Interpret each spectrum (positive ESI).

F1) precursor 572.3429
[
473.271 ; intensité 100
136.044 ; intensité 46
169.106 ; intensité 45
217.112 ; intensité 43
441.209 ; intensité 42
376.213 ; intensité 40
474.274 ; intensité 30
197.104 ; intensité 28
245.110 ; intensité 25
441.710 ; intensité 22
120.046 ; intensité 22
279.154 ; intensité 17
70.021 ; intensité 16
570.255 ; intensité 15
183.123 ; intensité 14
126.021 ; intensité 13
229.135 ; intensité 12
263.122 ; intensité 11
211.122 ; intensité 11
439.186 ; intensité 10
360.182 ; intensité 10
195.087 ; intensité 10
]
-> No confident match or formula. RT 196 s.

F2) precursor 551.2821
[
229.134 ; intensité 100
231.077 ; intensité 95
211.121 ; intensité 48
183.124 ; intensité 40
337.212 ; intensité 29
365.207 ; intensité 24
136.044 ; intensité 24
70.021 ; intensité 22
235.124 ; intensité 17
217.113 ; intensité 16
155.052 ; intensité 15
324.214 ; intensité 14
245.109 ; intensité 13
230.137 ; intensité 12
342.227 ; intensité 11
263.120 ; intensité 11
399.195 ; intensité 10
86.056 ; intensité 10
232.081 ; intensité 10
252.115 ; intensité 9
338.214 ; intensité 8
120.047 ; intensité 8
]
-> Unassigned. RT 197 s.

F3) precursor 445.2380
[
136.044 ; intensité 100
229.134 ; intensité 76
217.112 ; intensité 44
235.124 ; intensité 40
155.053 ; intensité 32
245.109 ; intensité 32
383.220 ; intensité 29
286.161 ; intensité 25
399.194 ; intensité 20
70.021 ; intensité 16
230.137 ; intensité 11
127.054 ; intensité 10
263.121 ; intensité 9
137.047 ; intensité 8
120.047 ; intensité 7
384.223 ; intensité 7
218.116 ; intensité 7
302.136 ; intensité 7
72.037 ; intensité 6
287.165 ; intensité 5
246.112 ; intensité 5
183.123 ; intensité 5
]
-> Reads as magnesium adduct ion (MgC17H38N2O8Na+). Estimated probability 0.53. RT 202 s.

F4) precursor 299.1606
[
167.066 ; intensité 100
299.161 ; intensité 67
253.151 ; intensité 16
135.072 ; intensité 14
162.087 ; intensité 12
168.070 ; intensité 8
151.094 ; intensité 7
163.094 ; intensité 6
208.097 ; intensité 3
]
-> Ranked ion formulas (unconfirmed): C14H23N2O5+ (36% of fragment height). RT 205 s.

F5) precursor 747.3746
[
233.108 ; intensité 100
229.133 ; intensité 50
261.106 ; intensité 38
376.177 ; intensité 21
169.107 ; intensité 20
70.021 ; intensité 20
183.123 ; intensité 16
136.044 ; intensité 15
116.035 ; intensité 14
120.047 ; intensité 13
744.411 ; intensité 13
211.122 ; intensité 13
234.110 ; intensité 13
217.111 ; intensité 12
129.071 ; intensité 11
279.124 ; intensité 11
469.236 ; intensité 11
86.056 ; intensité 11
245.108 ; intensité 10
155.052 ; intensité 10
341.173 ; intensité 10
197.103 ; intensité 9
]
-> By mass alone: 116.035 C4H6NO3+. RT 209 s.

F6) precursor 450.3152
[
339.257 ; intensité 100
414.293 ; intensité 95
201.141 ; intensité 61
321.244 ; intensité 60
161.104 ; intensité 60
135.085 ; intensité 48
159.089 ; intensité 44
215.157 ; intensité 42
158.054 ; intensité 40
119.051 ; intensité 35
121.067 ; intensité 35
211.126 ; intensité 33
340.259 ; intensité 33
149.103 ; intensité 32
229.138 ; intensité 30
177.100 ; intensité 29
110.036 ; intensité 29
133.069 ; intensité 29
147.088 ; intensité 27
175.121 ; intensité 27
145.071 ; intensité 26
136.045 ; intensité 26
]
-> Mass differences fit 2 H2O to 414.293. RT 231 s.

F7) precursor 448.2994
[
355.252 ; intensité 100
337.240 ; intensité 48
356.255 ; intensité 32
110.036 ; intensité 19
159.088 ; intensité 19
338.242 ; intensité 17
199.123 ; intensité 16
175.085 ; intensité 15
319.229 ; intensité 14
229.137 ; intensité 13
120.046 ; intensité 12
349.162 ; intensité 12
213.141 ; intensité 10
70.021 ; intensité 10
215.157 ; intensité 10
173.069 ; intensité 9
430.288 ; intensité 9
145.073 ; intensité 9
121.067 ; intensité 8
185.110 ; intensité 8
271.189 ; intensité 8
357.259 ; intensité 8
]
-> No annotation. RT 236 s.

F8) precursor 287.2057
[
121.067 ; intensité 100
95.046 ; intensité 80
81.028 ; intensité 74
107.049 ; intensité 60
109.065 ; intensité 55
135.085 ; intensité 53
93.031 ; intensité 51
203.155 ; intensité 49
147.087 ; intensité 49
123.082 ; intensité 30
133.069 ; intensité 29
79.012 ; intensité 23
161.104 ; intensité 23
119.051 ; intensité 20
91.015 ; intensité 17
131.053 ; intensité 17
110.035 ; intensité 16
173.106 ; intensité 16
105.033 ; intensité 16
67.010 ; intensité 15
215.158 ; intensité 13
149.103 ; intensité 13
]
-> Not annotated. RT 240 s.

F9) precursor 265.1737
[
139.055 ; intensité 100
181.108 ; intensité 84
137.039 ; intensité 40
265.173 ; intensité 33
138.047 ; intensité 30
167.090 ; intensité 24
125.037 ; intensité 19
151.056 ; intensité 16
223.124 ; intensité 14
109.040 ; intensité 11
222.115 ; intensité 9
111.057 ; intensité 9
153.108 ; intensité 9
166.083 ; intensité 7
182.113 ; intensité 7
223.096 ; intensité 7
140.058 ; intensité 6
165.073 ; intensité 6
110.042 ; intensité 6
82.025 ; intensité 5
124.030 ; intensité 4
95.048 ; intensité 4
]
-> No confident match or formula. RT 247 s.

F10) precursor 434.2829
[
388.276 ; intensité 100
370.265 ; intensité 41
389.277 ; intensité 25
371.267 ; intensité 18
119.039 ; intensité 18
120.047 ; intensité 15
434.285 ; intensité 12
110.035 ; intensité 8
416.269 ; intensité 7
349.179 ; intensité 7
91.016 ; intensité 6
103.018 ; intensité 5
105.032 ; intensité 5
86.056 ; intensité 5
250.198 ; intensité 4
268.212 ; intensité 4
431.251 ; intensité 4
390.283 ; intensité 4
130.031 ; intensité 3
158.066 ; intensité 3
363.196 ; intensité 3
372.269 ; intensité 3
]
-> Mass differences fit CH2O2 to 388.276, CH2O2 + H2O to 370.265. RT 252 s.

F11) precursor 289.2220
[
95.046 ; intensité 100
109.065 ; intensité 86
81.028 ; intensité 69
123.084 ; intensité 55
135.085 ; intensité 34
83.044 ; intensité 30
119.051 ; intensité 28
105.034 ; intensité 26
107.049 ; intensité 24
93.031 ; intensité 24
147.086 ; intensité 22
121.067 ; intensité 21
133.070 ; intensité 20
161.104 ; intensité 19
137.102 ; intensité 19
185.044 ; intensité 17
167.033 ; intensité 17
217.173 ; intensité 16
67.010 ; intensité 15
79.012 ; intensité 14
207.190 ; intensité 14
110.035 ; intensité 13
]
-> Unknown. RT 254 s.

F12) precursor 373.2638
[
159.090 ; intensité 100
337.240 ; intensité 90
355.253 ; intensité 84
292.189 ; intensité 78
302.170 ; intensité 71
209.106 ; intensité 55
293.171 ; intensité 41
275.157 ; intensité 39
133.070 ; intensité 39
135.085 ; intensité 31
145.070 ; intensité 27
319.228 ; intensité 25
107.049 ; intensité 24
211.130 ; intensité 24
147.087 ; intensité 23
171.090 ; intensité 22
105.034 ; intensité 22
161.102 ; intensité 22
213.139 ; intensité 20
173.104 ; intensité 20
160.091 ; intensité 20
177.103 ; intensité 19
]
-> Mass differences fit H2O to 355.253. By mass alone: 107.049 C7H7O+. RT 260 s.

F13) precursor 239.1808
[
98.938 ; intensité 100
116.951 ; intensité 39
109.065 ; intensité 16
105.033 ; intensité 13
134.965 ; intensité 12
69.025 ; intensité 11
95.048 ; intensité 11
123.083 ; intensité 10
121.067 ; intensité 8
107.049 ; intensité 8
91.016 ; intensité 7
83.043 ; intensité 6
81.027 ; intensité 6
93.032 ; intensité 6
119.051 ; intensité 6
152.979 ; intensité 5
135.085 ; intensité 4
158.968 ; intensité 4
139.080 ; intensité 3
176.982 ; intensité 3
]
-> No confident match or formula. RT 279 s.

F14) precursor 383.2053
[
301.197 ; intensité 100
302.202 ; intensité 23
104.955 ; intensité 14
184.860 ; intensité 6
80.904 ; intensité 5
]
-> Ranked ion formulas (unconfirmed): C24H31O2S+ (63% of fragment height). RT 370 s.

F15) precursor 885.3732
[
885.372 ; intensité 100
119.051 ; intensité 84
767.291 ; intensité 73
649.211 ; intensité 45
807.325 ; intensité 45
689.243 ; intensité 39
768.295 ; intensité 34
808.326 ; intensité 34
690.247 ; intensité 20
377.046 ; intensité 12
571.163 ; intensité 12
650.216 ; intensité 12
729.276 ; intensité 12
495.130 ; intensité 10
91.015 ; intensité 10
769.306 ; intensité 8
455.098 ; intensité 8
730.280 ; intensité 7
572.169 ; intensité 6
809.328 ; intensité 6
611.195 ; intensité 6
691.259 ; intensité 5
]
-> Best ion formula, uncertain: C42H61O20+. Another ion of the same compound would help confirm this. RT 393 s.

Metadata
Organism: Paenibacillus
Instrument: impact HD
This injection: medium: BHI; material: bacterial culture extract; time: 96 h; treatment: no additive
Dataset: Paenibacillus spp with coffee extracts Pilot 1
Keywords: Paenibacillus, Coffee
Accession: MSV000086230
